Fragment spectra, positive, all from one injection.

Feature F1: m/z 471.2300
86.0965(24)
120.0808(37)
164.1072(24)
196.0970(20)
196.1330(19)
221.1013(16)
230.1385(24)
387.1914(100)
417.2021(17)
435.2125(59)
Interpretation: By mass alone: 120.0808 C8H10N+, 86.0965 C5H12N+. No formula scored well. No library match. Retention 133 s.

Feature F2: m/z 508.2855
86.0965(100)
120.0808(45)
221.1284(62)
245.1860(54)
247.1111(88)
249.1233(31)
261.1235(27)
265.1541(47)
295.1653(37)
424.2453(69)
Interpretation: By mass alone: 120.0808 C8H10N+, 86.0965 C5H12N+. No formula scored well. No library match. Retention 130 s.

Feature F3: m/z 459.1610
84.0444(6) C4H6NO+
85.0284(4)
86.0965(5) C5H12N+
130.0499(42) C5H8NO3+
140.0705(21) C7H10NO2+
150.0549(9) C8H8NO2+
172.0604(28) C7H10NO4+
178.0498(100) C9H8NO3+
181.0862(4)
297.1073(16) C13H17N2O6+
Interpretation: Best ion formula, uncertain: C19H27N2O11+. Retention 123 s.

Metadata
Source: Zea mays, Bacillus subtilis
Mass spectrometer: Q-Exactive
Preparation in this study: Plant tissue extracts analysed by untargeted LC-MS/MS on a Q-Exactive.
Sample metadata: material: seed; time: time point T2
Title: Corn Time Laps II
Keywords: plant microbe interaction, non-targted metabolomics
